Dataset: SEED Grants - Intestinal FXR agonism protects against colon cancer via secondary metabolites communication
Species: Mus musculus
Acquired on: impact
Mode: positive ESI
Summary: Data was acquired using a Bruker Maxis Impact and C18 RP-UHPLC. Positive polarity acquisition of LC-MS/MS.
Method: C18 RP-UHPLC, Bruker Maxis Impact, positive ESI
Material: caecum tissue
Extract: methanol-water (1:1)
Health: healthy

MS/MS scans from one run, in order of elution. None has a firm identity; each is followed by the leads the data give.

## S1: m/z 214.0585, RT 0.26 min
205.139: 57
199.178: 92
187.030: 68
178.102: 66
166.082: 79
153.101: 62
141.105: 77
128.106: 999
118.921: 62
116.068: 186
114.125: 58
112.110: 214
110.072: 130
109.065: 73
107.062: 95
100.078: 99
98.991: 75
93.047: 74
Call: Tentative composition C6H13KN3O3+. Another ion of the same compound would help confirm this. Some main peaks are unassigned, so the spectrum may be mixed.

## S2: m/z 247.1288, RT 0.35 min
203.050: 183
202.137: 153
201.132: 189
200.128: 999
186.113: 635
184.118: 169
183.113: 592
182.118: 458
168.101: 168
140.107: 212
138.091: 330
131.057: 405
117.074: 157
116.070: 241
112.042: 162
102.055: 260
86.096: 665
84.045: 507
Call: Tentative composition C10H19N2O5+. Estimated probability 0.52.
Peak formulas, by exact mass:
- 86.096 C5H12N+ loss of C5H7NO5
- 102.055 C4H8NO2+ loss of C6H11NO3
- 116.070 C5H10NO2+ loss of C5H9NO3
- 138.091 C8H12NO+ loss of C2H7NO4
- 140.107 C8H14NO+ loss of C2H5NO4
- 168.101 C9H14NO2+ loss of CH5NO3
- 183.113 C9H15N2O2+ loss of CH2O2 + H2O
- 186.113 C9H16NO3+ loss of CH3NO2

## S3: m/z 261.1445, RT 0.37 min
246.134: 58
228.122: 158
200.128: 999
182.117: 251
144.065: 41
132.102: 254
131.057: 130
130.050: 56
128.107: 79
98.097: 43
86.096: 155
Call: Tentative composition C11H21N2O5+. Estimated probability 0.86.
Peak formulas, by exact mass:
- 86.096 C5H12N+ loss of C6H9NO5
- 98.097 C6H12N+ loss of C5H9NO5
- 128.107 C7H14NO+ loss of C4H7NO4
- 130.050 C5H8NO3+ loss of C6H13NO2
- 132.102 C6H14NO2+ loss of C5H7NO3
- 144.065 C6H10NO3+ loss of C5H11NO2
- 182.117 C10H16NO2+ loss of CH5NO3
- 200.128 C10H18NO3+ loss of CH3NO2

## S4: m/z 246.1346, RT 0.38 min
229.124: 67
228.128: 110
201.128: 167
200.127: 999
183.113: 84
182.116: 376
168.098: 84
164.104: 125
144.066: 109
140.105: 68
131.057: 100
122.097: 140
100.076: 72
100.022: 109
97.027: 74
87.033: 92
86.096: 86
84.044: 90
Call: Likely formula C11H19NO5 ([M+H]+, ion C11H20NO5+). Class: Carboxylic acids and derivatives. A better scan would help confirm this. Estimated probability 0.80.
Peak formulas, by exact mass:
- 84.044 C4H6NO+ loss of C7H14O4
- 86.096 C5H12N+ loss of C6H8O5
- 100.076 C5H10NO+ loss of C6H10O4
- 122.097 C8H12N+ loss of C3H8O5
- 182.116 C10H16NO2+ loss of CH2O2 + H2O
- 200.127 C10H18NO3+ loss of CH2O2

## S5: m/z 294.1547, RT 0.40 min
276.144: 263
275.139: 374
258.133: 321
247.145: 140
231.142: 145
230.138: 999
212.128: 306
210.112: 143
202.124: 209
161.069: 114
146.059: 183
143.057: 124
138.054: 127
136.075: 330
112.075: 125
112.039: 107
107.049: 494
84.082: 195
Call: Tentative composition C12H24NO7+. Estimated probability 0.89.
Peak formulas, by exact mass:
- 84.082 C5H10N+
- 107.049 C7H7O+ loss of C5H17NO6
- 112.039 C5H6NO2+ loss of C7H18O5
- 112.075 C6H10NO+ loss of C6H14O6
- 136.075 C8H10NO+ loss of C4H14O6
- 138.054 C7H8NO2+ loss of C5H16O5
- 210.112 C11H16NO3+ loss of CH8O4
- 212.128 C11H18NO3+ loss of CH6O4
- 230.138 C11H20NO4+ loss of CH2O2 + H2O
- 258.133 C12H20NO5+ loss of 2 H2O
- 276.144 C12H22NO6+ loss of H2O

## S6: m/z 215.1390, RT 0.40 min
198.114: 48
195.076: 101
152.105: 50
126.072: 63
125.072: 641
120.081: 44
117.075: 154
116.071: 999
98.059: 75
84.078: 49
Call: Likely formula C10H18N2O3 ([M+H]+, ion C10H19N2O3+). A better scan would help confirm this. Estimated probability 0.79.
Peak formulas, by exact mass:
- 98.059 C5H8NO+ loss of C5H11NO2
- 116.071 C5H10NO2+ loss of C5H9NO
- 120.081 C8H10N+ loss of C2H9NO3

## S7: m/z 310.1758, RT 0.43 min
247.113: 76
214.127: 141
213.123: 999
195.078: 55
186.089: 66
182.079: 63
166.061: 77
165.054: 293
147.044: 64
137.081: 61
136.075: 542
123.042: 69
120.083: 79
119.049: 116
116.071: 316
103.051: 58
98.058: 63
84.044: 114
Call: Tentative composition C15H24N3O4+. Class: Carboxylic acids and derivatives. Estimated probability 0.59.
Peak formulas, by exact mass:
- 84.044 C4H6NO+
- 103.051 C3H7N2O2+
- 116.071 C5H10NO2+ loss of C10H14N2O2
- 119.049 C8H7O+ loss of C7H17N3O3
- 136.075 C8H10NO+ loss of C7H14N2O3
- 147.044 C9H7O2+ loss of C6H17N3O2
- 165.054 C9H9O3+ loss of C6H15N3O
- 166.061 C7H8N3O2+ loss of C8H16O2
- 213.123 C10H17N2O3+ loss of C5H7NO
Chance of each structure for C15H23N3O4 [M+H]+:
- tyrosyllysine, NCCCCC(NC(=O)C(N)Cc1ccc(O)cc1)C(=O)O (16%)
- none of these (84%)

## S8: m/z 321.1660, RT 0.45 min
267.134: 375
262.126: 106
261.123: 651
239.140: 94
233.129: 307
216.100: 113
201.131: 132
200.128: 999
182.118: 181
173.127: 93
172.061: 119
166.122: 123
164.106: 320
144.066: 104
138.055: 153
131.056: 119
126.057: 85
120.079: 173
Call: Tentative composition C13H25N2O7+. This spectrum alone may not be enough to confirm it. Estimated probability 0.60.
Peak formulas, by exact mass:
- 138.055 C7H8NO2+ loss of C6H17NO5
- 164.106 C10H14NO+ loss of C3H11NO6
- 166.122 C10H16NO+ loss of C3H9NO6
- 172.061 C7H10NO4+ loss of C6H15NO3
- 182.118 C10H16NO2+ loss of C3H9NO5
- 200.128 C10H18NO3+ loss of C3H7NO4
- 267.134 C13H19N2O4+ loss of 3 H2O

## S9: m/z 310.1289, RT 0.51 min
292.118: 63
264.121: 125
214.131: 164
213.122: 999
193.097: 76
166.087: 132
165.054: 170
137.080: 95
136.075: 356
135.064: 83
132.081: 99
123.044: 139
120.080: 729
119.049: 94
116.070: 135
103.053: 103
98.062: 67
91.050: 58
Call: Tentative composition C15H20NO6+. Estimated probability 0.54.
Peak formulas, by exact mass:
- 103.053 C8H7+
- 116.070 C5H10NO2+ loss of C10H10O4
- 119.049 C8H7O+ loss of C7H13NO5
- 120.080 C8H10N+ loss of C7H10O6
- 123.044 C7H7O2+ loss of C8H13NO4
- 132.081 C9H10N+ loss of C6H10O6
- 135.064 C5H11O4+ loss of C10H9NO2
- 136.075 C8H10NO+ loss of C7H10O5
- 165.054 C9H9O3+ loss of C6H11NO3
- 264.121 C14H18NO4+ loss of CH2O2
- 292.118 C15H18NO5+ loss of H2O

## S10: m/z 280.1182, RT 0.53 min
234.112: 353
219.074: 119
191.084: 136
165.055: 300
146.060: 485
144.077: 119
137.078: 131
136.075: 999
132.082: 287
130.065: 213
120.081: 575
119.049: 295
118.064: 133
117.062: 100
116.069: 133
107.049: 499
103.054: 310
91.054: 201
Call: Ion formula C14H18NO5+; adduct and structure open. A better scan would help confirm this. Estimated probability 0.93.
Peak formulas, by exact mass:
- 91.054 C7H7+ loss of C7H11NO5
- 103.054 C8H7+ loss of C6H11NO5
- 107.049 C7H7O+ loss of C7H11NO4
- 119.049 C8H7O+ loss of C6H11NO4
- 120.081 C8H10N+ loss of C6H8O5
- 130.065 C9H8N+ loss of C5H10O5
- 136.075 C8H10NO+ loss of C6H8O4
- 146.060 C9H8NO+ loss of C5H10O4
- 165.055 C9H9O3+ loss of C5H9NO2
- 234.112 C13H16NO3+ loss of CH2O2

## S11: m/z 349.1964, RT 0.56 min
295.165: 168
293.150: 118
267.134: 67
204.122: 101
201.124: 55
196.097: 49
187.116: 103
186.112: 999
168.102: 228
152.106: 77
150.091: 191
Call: Likely formula C15H28N2O7 ([M+H]+, ion C15H29N2O7+). Estimated probability 0.84.
Peak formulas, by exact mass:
- 150.091 C9H12NO+ loss of C6H17NO6
- 152.106 C9H14NO+ loss of C6H15NO6
- 168.102 C9H14NO2+ loss of C6H15NO5
- 186.112 C9H16NO3+ loss of C6H13NO4
- 204.122 C9H18NO4+ loss of C6H11NO3
- 267.134 C13H19N2O4+ loss of C2H10O3
- 295.165 C15H23N2O4+ loss of 3 H2O

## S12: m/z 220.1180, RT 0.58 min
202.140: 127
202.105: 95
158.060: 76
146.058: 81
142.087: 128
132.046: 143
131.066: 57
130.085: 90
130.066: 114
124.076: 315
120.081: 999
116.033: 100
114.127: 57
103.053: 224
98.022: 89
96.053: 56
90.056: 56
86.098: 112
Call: Likely pantothenic acid, CC(C)(CO)C(O)C(=O)NCCC(=O)O (C9H17NO5, [M+H]+). A better scan would help confirm this. Estimated probability 0.76.
Peak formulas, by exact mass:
- 90.056 C3H8NO2+ loss of C6H10O3
- 103.053 C8H7+ loss of CH11NO5
- 114.127 C7H16N+ loss of C2H2O5
- 116.033 C4H6NO3+ (*C(=O)NCCC(=O)O)
- 120.081 C8H10N+ loss of CH8O5
- 124.076 C7H10NO+ loss of C2H8O4
- 130.085 C6H12NO2+ loss of C3H6O3
- 142.087 C7H12NO2+ loss of C2H6O3
Chance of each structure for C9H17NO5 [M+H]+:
- pantothenic acid, CC(C)(CO)C(O)C(=O)NCCC(=O)O (76%)
- 3-[(3,5-dihydroxy-3-methylpentanoyl)amino]propanoic acid, CC(O)(CCO)CC(=O)NCCC(=O)O (3%)
- none of these (21%)

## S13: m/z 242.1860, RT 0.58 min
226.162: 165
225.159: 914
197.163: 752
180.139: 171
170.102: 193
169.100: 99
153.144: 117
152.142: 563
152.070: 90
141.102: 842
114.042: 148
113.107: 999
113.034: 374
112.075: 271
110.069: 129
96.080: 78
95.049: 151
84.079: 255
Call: Likely formula C12H23N3O2 ([M+H]+, ion C12H24N3O2+). Estimated probability 0.83.
Peak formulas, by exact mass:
- 95.049 C6H7O+ loss of C6H17N3O
- 96.080 C6H10N+ loss of C6H14N2O2
- 112.075 C6H10NO+ loss of C6H14N2O
- 113.034 C4H5N2O2+ loss of C8H19N
- 113.107 C6H13N2+ loss of C6H11NO2
- 141.102 C7H13N2O+ loss of C5H11NO
- 152.142 C10H18N+ loss of C2H6N2O2
- 180.139 C11H18NO+ loss of CH6N2O
- 225.159 C12H21N2O2+ loss of NH3
Chance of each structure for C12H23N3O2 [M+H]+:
- 3-(4-aminobutyl)-6-(2-methylpropyl)piperazine-2,5-dione, CC(C)CC1NC(=O)C(CCCCN)NC1=O (25%)
- 3-(4-aminobutyl)-6-[(2S)-butan-2-yl]piperazine-2,5-dione, CCC(C)C1NC(=O)C(CCCCN)NC1=O (in silico) (6%)
- none of these (69%)

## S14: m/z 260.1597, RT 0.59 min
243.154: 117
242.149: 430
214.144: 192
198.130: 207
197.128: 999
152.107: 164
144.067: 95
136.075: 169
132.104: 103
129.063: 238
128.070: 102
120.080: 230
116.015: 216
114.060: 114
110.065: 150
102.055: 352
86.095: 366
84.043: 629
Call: Likely formula C11H21N3O4 ([M+H]+, ion C11H22N3O4+). Class: Carboxylic acids and derivatives. Estimated probability 0.77.
Peak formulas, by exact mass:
- 84.043 C4H6NO+ loss of C7H16N2O3
- 86.095 C5H12N+ loss of C6H10N2O4
- 102.055 C4H8NO2+ loss of C7H14N2O2
- 120.080 C8H10N+ loss of C3H12N2O4
- 128.070 C6H10NO2+ loss of C5H12N2O2
- 136.075 C8H10NO+ loss of C3H12N2O3
- 152.107 C9H14NO+ loss of C2H8N2O3
- 197.128 C10H17N2O2+ loss of CH5NO2
- 242.149 C11H20N3O3+ loss of H2O
Chance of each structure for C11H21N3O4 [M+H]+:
- CC(C)CC(NC(=O)CCC(N)C(N)=O)C(=O)O (in silico) (6%)
- Leucyl-Gamma-glutamate, CC(C)CC(N)C(=O)NC(=O)CCC(N)C(=O)O (6%)
- none of these (88%)

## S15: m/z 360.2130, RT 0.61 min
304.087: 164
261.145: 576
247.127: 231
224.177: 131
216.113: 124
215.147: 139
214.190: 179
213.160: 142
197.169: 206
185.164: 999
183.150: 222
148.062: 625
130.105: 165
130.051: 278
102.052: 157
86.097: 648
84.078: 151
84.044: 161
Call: Tentative composition C16H30N3O6+. Estimated probability 0.62.
Peak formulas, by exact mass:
- 84.044 C4H6NO+
- 86.097 C5H12N+
- 130.051 C8H6N2+•
- 148.062 C8H8N2O+•
- 185.164 C10H21N2O+ loss of C6H9NO5
- 213.160 C11H21N2O2+ loss of C5H9NO4
- 214.190 C11H24N3O+ loss of C5H6O5
- 261.145 C11H21N2O5+ loss of C5H9NO
Chance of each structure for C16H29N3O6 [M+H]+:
- Val-Leu-Glu, CC(C)CC(NC(=O)C(N)C(C)C)C(=O)NC(CCC(=O)O)C(=O)O (20%)
- Leu-Val-Glu, CC(C)CC(N)C(=O)NC(C(=O)NC(CCC(=O)O)C(=O)O)C(C)C (11%)
- Ile-Val-Glu, CCC(C)C(N)C(=O)NC(C(=O)NC(CCC(=O)O)C(=O)O)C(C)C (8%)
- Val-Ile-Glu, CCC(C)C(NC(=O)C(N)C(C)C)C(=O)NC(CCC(=O)O)C(=O)O (6%)
- none of these (55%)

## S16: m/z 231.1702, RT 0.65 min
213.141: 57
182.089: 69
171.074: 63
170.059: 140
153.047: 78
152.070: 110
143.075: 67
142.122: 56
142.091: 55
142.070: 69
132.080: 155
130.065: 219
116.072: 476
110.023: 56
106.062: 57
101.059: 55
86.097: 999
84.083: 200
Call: Tentative composition C11H23N2O3+. Class: Carboxylic acids and derivatives. Estimated probability 0.56.
Peak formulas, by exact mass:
- 86.097 C5H12N+ loss of C6H11NO3
- 101.059 C5H9O2+ loss of C6H14N2O
- 110.023 C5H4NO2+ loss of C6H19NO
- 132.080 C9H10N+ loss of C2H13NO3
- 142.122 C8H16NO+ loss of C3H7NO2

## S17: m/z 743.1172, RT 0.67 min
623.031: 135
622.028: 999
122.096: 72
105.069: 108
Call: By mass alone: 122.096 C8H12N+, 105.069 C8H9+.

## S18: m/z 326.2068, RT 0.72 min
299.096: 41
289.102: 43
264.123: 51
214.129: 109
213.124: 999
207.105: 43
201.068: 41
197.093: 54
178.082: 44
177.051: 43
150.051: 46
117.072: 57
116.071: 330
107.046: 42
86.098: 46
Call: Likely formula C16H27N3O4 ([M+H]+, ion C16H28N3O4+). Estimated probability 0.86.
Peak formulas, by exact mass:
- 116.071 C5H10NO2+
- 150.051 C3H8N3O4+ loss of C13H20
- 178.082 C5H12N3O4+ loss of C11H16
- 213.124 C10H17N2O3+ loss of C6H11NO
Chance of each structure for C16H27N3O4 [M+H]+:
- Ile-Pro-Pro, CCC(C)C(N)C(=O)N1CCCC1C(=O)N1CCCC1C(=O)O (40%)
- Leu-Pro-Pro, CC(C)CC(N)C(=O)N1CCCC1C(=O)N1CCCC1C(=O)O (31%)
- none of these (29%)

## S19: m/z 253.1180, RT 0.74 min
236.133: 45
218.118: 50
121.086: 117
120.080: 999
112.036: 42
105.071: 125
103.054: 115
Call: Tentatively H-Phe-Ser-OH, NC(Cc1ccccc1)C(=O)NC(CO)C(=O)O or a related isomer (C12H16N2O4, [M+H]+). Class: Carboxylic acids and derivatives. Estimated probability 0.69.
Peak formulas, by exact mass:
- 103.054 C8H7+ loss of C4H10N2O4
- 120.080 C8H10N+ loss of C4H7NO4
Chance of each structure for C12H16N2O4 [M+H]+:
- H-Phe-Ser-OH, NC(Cc1ccccc1)C(=O)NC(CO)C(=O)O (69%)
- none of these (31%)

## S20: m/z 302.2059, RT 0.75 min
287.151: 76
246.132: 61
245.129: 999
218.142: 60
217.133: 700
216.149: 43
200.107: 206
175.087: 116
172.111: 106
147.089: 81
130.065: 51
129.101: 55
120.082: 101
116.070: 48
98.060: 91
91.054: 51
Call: Tentative composition C14H28N3O4+. Some main peaks are unassigned, so the spectrum may be mixed.

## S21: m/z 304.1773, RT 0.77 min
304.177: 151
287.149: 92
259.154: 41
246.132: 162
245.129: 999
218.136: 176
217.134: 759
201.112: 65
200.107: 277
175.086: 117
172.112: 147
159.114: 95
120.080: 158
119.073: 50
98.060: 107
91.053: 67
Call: [M+H]+ of C15H21N5O2; probably N=C(N)NCCCC1NC(=O)C(Cc2ccccc2)NC1=O or a near isomer. Class: Carboxylic acids and derivatives. Estimated probability 0.78.
Peak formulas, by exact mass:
- 98.060 C5H8NO+
- 120.080 C8H10N+ loss of C7H12N4O2
- 172.112 C12H14N+ loss of C3H8N4O2
- 175.086 C10H11N2O+ loss of C5H11N3O
- 200.107 C13H14NO+ loss of C2H8N4O
- 217.134 C13H17N2O+ loss of C2H5N3O
- 245.129 C14H17N2O2+ loss of CH5N3
- 259.154 C14H19N4O+ loss of CH3NO
- 287.149 C15H19N4O2+ loss of NH3
- 304.177 C15H22N5O2+ (precursor)
Chance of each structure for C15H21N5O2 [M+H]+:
- N=C(N)NCCCC1NC(=O)C(Cc2ccccc2)NC1=O (78%)
- none of these (22%)

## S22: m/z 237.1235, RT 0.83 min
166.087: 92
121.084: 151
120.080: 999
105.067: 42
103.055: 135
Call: Likely formula C12H16N2O3 ([M+H]+, ion C12H17N2O3+). Class: Carboxylic acids and derivatives. A better scan would help confirm this. Estimated probability 0.93.
Peak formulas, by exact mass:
- 105.067 C3H9N2O2+ loss of C9H8O
- 120.080 C8H10N+ loss of C4H7NO3
- 166.087 C9H12NO2+ loss of C3H5NO
Chance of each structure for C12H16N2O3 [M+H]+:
- Ala-phe, CC(N)C(=O)NC(Cc1ccccc1)C(=O)O (28%)
- beta-Ala-Phe, NCCC(=O)NC(Cc1ccccc1)C(=O)O (6%)
- none of these (66%)

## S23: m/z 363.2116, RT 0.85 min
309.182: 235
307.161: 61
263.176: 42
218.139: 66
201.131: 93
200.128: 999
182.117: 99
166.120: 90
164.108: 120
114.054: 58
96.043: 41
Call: Tentative composition C16H31N2O7+. Estimated probability 0.70.
Peak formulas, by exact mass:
- 114.054 C5H8NO2+
- 164.108 C10H14NO+ loss of C6H17NO6
- 182.117 C10H16NO2+ loss of C6H15NO5
- 200.128 C10H18NO3+ loss of C6H13NO4
- 218.139 C10H20NO4+ loss of C6H11NO3
- 263.176 C15H23N2O2+ loss of CH8O5
- 309.182 C16H25N2O4+ loss of 3 H2O
Chance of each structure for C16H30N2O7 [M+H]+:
- CC(C)C(NC(=O)C(NCC1(O)OCCC(O)C1O)C(C)C)C(=O)O (in silico) (17%)
- none of these (83%)

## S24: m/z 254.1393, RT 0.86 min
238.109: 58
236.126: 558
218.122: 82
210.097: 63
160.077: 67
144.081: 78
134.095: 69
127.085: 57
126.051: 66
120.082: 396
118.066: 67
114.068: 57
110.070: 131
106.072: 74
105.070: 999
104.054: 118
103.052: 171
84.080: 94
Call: Tentative composition C13H20NO4+.

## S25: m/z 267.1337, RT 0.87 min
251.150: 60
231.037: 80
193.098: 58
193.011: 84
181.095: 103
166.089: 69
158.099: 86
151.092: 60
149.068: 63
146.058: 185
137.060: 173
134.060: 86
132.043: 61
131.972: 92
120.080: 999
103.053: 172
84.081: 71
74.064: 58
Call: Likely formula C13H18N2O4 ([M+H]+, ion C13H19N2O4+). Class: Carboxylic acids and derivatives. Estimated probability 0.80.
Peak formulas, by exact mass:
- 84.081 C5H10N+ loss of C8H9NO4
- 120.080 C8H10N+ loss of C5H9NO4
- 134.060 C8H8NO+ loss of C5H11NO3
- 137.060 C8H9O2+ loss of C5H10N2O2
